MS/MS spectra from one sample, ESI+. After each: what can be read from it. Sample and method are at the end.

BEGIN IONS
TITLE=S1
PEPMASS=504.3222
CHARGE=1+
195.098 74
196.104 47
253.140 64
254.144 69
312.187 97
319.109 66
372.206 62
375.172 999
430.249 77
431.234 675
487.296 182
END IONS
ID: Ion formula probably C29H47NO4P+. (p = 0.59). RT = 266 s.
Structure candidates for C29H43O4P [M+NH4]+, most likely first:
  0.47 CC(C)(C)c1cc2c(c(C(C)(C)C)c1)OP(=O)(O)Oc1c(cc(C(C)(C)C)cc1C(C)(C)C)C2
  0.53 not listed
Annotated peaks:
  487.296 C29H44O4P+ (loss of NH3)
  431.234 C25H36O4P+ (loss of C4H11N)
  430.249 C25H37NO3P+ (loss of C4H10O)
  375.172 C21H28O4P+ (loss of C8H19N)
  319.109 C17H20O4P+ (loss of C12H27N)

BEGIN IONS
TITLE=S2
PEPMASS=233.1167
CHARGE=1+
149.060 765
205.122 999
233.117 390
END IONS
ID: Tentatively 5-(4-ethoxyphenyl)-3-methyl-5-oxopentanoic acid, CCOc1ccc(C(=O)CC(C)CC(=O)O)cc1 or a related isomer (C14H18O4, [M+H-H2O]+). (p = 0.52). RT = 270 s.
Structure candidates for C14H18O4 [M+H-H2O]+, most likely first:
  0.38 5-(4-ethoxyphenyl)-3-methyl-5-oxopentanoic acid, CCOc1ccc(C(=O)CC(C)CC(=O)O)cc1
  0.62 not listed
Annotated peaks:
  233.117 precursor
  205.122 C13H17O2+ (loss of CO)
  149.060 C9H9O2+ (loss of C5H8O)

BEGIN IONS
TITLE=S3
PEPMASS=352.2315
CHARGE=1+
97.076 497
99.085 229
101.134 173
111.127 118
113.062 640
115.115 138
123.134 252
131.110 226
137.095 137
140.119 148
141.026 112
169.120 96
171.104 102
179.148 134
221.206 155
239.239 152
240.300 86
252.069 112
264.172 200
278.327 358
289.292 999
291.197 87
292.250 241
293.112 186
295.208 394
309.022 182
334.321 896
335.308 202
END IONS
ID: Ion formula probably C16H34NO7+. A better scan would help confirm this. Some main peaks are unassigned, so the spectrum may be mixed. RT = 272 s

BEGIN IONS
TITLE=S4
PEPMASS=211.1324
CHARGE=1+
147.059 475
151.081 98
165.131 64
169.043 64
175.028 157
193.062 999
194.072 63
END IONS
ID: Ion formula C12H19O3+; adduct and structure open. A better scan would help confirm this. Some main peaks are unassigned, so the spectrum may be mixed. RT = 274 s

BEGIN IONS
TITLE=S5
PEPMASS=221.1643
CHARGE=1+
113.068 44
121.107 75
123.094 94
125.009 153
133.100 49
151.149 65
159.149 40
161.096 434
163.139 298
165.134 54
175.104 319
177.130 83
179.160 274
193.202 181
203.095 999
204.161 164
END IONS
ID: Ion formula probably C13H21N2O+. A better scan would help confirm this. Some main peaks are unassigned, so the spectrum may be mixed. RT = 275 s

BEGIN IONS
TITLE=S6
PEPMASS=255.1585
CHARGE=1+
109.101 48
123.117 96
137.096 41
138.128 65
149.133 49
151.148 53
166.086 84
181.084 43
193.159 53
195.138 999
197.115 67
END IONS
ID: Ion C14H23O4+, likely [M+H]+ of C14H22O4; structure open. (p = 0.87). RT = 277 s.
Annotated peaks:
  195.138 C12H19O2+ (loss of C2H4O2)
  193.159 C13H21O+ (loss of CH2O3)
  151.148 C11H19+ (loss of C3H4O4)
  149.133 C11H17+ (loss of C3H6O4)
  137.096 C9H13O+ (loss of C5H10O3)
  123.117 C9H15+ (loss of C5H8O4)
  109.101 C8H13+ (loss of C6H10O4)

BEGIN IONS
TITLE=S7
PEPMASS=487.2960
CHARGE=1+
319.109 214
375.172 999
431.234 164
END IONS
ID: Tentatively CC(C)(C)c1cc2c(c(C(C)(C)C)c1)OP(=O)(O)Oc1c(cc(C(C)(C)C)cc1C(C)(C)C)C2 (C29H43O4P, [M+H]+). Likely class: Organic phosphoric acids and derivatives. (p = 0.53). RT = 279 s.
Structure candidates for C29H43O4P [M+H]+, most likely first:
  0.53 CC(C)(C)c1cc2c(c(C(C)(C)C)c1)OP(=O)(O)Oc1c(cc(C(C)(C)C)cc1C(C)(C)C)C2
  0.04 CC(C)(C)c1ccc2c(C(C)(C)C)c1Cc1c(C(C)(C)C)ccc(c1C(C)(C)C)OP(=O)(O)O2
  0.04 COP1(=O)Oc2c(cc(C(C)(C)C)cc2C(C)(C)C)-c2cc(C(C)(C)C)cc(C(C)(C)C)c2O1
  0.04 CC(C)(C)c1cc2c(c(C(C)(C)C)c1)Cc1c(cc(C(C)(C)C)cc1C(C)(C)C)OP(=O)(O)O2
  0.35 not listed
Annotated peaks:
  431.234 C25H36O4P+ (loss of C4H8)
  375.172 C21H28O4P+ (loss of C8H16)
  319.109 C17H20O4P+ (loss of C12H24)

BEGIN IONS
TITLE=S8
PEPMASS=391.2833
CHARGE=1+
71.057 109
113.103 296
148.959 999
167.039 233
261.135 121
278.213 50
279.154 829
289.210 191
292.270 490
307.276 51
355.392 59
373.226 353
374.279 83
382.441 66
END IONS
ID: Ion formula probably C24H39O4+. Some main peaks are unassigned, so the spectrum may be mixed. RT = 285 s

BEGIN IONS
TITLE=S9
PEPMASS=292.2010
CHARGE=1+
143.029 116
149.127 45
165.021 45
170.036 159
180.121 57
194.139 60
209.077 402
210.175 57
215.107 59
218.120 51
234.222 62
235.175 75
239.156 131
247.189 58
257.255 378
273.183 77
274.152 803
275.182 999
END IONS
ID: Ion formula probably C16H26N3O2+. A better scan would help confirm this. Some main peaks are unassigned, so the spectrum may be mixed. RT = 287 s

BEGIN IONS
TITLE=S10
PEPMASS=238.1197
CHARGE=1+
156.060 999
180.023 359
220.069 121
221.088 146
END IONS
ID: Ion formula C11H21KNO2+; adduct and structure open. Another ion of the same compound would help confirm this. Some main peaks are unassigned, so the spectrum may be mixed. RT = 289 s

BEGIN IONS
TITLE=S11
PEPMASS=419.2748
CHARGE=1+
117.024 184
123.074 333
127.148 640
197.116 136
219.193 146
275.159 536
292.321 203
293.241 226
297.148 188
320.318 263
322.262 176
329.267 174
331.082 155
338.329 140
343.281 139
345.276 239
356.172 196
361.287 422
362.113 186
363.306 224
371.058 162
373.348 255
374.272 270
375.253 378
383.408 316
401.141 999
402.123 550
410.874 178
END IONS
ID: Neutral losses: C2H2O3 to 345.276. Fragments with one fitting formula: 127.148 C9H19+. No formula scored well. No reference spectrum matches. RT = 290 s

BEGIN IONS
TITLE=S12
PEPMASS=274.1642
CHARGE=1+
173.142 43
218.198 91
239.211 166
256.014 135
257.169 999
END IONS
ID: Ion formula C13H24NO5+; adduct and structure open. A better scan would help confirm this. Some main peaks are unassigned, so the spectrum may be mixed. RT = 293 s

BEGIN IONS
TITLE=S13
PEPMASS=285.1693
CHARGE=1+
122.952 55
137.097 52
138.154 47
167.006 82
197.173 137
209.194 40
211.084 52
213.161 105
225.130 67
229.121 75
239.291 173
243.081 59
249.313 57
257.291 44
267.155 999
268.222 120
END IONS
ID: Ion formula probably C15H25O5+. A better scan would help confirm this. RT = 294 s

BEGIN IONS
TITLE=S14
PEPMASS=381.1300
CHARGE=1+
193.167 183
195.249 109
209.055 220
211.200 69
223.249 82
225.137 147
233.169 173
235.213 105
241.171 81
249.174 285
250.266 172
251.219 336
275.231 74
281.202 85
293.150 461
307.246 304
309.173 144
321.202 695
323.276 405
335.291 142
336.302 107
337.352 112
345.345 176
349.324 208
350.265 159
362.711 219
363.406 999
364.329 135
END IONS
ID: Ion formula probably C20H22NaO6+. RT = 298 s

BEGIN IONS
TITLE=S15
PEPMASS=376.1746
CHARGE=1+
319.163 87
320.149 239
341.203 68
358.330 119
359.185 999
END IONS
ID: Ion formula probably C20H26NO6+. A better scan would help confirm this. Some main peaks are unassigned, so the spectrum may be mixed. RT = 299 s

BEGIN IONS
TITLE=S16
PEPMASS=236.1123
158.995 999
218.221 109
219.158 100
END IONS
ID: Ion formula probably C9H18NO6+. A better scan would help confirm this. Some main peaks are unassigned, so the spectrum may be mixed. RT = 300 s

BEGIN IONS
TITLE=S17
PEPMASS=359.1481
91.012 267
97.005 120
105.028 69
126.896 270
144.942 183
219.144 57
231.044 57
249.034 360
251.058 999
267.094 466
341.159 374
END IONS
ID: Ion formula probably C20H23O6+. A better scan would help confirm this. Some main peaks are unassigned, so the spectrum may be mixed. RT = 302 s

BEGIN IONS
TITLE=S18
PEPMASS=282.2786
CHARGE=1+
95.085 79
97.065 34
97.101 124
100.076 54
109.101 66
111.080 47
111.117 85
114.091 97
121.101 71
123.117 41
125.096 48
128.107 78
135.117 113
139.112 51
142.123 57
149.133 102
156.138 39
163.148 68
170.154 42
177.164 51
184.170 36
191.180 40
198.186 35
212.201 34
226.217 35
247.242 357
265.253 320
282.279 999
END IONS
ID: Tentatively the lipid FA 18:1 amide (C18H35NO, [M+H]+). (p = 0.61). RT = 304 s.
Annotated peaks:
  282.279 precursor
  265.253 C18H33O+ (loss of NH3)
  247.242 C18H31+ (loss of H2O + NH3)
  226.217 C14H28NO+ (loss of C4H8)
  212.201 C13H26NO+ (loss of C5H10)
  198.186 C12H24NO+ (loss of C6H12)
  184.170 C11H22NO+ (loss of C7H14)
  170.154 C10H20NO+ (loss of C8H16)
  156.138 C9H18NO+ (loss of C9H18)
  149.133 C11H17+ (loss of C7H19NO)
  142.123 C8H16NO+ (loss of C10H20)
  139.112 C9H15O+ (loss of C9H21N)
  135.117 C10H15+ (loss of C8H21NO)
  128.107 C7H14NO+ (loss of C11H22)
  125.096 C8H13O+ (loss of C10H23N)
  123.117 C9H15+ (loss of C9H21NO)
  121.101 C9H13+ (loss of C9H23NO)
  114.091 C6H12NO+ (loss of C12H24)
  111.117 C8H15+ (loss of C10H21NO)
  111.080 C7H11O+ (loss of C11H25N)
  109.101 C8H13+ (loss of C10H23NO)
  100.076 C5H10NO+ (loss of C13H26)
  97.101 C7H13+ (loss of C11H23NO)
  97.065 C6H9O+ (loss of C12H27N)
  95.085 C7H11+ (loss of C11H25NO)

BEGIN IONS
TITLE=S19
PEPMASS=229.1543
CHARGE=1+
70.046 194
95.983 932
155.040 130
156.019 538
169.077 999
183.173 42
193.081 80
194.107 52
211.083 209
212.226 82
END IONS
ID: Ion formula probably C11H21N2O3+. A better scan would help confirm this. Some main peaks are unassigned, so the spectrum may be mixed. RT = 311 s

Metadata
Organism or sample type: Homo sapiens
Instrument: LTQ Orbitrap Velos
Study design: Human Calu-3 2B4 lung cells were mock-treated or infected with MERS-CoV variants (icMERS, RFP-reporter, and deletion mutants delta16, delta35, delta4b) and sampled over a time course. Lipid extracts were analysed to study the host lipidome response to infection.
Time: 7 hours
Method: lipidomics, positive mode
Treatment: mock infection
Material: Calu-3 2B4 cells
Title: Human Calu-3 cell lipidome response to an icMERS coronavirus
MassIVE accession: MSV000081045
